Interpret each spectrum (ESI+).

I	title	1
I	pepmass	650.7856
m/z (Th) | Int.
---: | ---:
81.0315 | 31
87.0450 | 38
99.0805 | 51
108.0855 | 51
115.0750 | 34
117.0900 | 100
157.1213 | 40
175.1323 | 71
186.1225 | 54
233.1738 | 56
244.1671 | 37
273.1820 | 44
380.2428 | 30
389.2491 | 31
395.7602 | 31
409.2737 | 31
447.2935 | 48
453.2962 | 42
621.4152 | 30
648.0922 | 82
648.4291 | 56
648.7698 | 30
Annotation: Small ions: 115.0750 C6H11O2+, 99.0805 C6H11O+. Retention time: 9.0 min.

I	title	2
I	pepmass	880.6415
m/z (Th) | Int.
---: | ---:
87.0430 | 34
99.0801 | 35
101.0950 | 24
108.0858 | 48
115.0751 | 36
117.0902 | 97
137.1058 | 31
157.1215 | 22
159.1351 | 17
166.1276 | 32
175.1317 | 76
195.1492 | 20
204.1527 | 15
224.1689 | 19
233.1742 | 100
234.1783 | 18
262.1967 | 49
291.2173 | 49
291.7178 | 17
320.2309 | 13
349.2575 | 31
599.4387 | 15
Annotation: Small ions: 115.0751 C6H11O2+, 99.0801 C6H11O+. Retention time: 9.0 min.

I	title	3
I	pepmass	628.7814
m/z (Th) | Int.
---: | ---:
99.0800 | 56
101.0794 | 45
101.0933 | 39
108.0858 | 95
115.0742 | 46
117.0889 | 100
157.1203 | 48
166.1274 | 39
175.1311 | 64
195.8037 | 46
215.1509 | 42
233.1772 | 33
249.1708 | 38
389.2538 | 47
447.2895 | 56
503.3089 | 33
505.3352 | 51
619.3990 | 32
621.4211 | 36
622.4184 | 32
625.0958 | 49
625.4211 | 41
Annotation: Small ions: 99.0800 C6H11O+. Retention time: 9.0 min.

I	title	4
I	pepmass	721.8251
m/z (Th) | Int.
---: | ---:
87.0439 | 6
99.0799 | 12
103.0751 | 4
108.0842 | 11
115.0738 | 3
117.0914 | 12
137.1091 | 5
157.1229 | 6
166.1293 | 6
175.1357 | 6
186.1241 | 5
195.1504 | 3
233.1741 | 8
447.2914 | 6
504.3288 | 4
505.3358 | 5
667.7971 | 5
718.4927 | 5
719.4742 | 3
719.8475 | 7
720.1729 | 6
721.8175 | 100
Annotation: Small ions: 117.0914 C6H13O2+, 103.0751 C5H11O2+, 87.0439 C4H7O2+. Retention time: 9.0 min.

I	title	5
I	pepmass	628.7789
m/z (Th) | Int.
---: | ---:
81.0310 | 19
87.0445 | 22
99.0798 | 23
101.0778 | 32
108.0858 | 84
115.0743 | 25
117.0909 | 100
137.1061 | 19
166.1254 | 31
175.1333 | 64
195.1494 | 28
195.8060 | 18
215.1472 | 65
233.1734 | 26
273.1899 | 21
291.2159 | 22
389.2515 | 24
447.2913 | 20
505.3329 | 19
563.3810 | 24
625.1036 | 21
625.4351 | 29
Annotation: Small ions: 117.0909 C6H13O2+, 87.0445 C4H7O2+. Retention time: 9.1 min.

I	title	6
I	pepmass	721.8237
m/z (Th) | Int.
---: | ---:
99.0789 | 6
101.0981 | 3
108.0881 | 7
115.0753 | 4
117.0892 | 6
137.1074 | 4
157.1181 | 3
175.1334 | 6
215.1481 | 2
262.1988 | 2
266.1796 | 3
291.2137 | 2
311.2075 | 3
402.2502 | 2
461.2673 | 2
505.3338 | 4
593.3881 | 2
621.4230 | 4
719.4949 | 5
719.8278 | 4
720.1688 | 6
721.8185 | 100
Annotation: Small ions: 137.1074 C8H13N2+, 115.0753 C6H11O2+. Retention time: 9.1 min.

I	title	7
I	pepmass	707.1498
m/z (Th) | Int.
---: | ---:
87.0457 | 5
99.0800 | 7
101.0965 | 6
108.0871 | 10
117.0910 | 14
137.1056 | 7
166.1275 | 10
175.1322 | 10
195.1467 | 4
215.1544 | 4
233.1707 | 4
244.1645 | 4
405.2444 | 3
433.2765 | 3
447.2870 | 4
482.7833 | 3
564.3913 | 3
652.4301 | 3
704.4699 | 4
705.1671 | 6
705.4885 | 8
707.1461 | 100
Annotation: Small ions: 117.0910 C6H13O2+, 101.0965 C6H13O+, 99.0800 C6H11O+. Retention time: 9.1 min.

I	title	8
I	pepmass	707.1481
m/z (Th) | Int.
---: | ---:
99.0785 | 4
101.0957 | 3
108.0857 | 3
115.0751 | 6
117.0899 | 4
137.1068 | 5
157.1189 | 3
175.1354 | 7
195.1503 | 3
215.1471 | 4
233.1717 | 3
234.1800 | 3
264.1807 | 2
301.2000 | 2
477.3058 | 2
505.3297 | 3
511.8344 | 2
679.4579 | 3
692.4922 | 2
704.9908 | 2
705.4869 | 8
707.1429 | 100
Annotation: Small ions: 137.1068 C8H13N2+, 115.0751 C6H11O2+, 101.0957 C6H13O+. Retention time: 9.1 min.

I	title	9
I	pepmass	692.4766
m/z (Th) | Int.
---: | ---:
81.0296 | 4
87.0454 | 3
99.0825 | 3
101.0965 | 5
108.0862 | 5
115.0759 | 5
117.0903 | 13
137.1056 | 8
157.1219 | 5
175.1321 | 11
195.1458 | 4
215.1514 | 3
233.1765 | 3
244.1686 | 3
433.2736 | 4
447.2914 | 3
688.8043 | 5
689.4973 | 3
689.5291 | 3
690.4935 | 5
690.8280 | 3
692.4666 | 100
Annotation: Small ions: 157.1219 C9H17O2+, 101.0965 C6H13O+. Retention time: 9.1 min.

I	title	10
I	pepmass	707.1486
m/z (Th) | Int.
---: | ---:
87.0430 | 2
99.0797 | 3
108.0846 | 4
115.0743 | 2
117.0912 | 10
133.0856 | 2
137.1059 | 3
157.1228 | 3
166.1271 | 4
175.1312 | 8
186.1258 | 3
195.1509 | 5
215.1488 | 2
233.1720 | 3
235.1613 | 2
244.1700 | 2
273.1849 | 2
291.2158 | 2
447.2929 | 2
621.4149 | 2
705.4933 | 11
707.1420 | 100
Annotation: Small ions: 133.0856 C6H13O3+, 117.0912 C6H13O2+. Retention time: 9.1 min.

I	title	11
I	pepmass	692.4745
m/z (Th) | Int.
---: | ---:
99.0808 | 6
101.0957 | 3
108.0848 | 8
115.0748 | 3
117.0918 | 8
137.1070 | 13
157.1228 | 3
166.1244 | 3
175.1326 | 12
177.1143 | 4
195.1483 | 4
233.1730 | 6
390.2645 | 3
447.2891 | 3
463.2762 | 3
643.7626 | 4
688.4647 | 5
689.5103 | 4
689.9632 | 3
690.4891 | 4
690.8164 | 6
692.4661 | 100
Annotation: Small ions: 137.1070 C8H13N2+, 101.0957 C6H13O+, 99.0808 C6H11O+. Retention time: 9.1 min.

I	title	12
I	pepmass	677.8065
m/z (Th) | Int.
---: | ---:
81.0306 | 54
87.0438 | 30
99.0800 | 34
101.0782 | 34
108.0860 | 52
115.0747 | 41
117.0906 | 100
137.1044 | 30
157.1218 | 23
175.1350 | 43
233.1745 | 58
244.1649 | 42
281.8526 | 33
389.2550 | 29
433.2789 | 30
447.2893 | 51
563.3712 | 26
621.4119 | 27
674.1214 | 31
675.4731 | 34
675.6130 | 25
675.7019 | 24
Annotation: Small ions: 157.1218 C9H17O2+, 117.0906 C6H13O2+, 99.0800 C6H11O+, 87.0438 C4H7O2+. Retention time: 9.1 min.

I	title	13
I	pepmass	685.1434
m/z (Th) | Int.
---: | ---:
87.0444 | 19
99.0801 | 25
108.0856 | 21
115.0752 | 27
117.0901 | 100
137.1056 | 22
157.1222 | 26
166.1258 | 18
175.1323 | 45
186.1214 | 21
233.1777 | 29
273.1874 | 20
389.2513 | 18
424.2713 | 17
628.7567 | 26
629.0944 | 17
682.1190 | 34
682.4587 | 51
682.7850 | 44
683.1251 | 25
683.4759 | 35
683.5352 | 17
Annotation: Small ions: 157.1222 C9H17O2+, 115.0752 C6H11O2+, 99.0801 C6H11O+, 87.0444 C4H7O2+. Retention time: 9.1 min.

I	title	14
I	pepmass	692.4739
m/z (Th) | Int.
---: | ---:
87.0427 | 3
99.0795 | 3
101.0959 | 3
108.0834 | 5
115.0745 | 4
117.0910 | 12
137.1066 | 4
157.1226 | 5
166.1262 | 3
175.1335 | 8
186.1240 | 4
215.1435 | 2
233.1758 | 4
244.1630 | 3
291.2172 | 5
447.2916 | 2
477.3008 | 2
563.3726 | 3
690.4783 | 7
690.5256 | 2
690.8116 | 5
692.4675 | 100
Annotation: Small ions: 157.1226 C9H17O2+, 137.1066 C8H13N2+, 117.0910 C6H13O2+, 101.0959 C6H13O+. Retention time: 9.1 min.

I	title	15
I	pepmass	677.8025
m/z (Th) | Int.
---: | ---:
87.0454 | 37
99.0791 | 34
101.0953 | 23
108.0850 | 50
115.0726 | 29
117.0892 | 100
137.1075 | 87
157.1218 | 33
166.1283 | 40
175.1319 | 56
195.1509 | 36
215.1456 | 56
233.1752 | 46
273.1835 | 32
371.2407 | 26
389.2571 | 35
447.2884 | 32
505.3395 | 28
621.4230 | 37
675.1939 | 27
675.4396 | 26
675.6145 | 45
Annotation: Small ions: 157.1218 C9H17O2+, 137.1075 C8H13N2+. Retention time: 9.1 min.
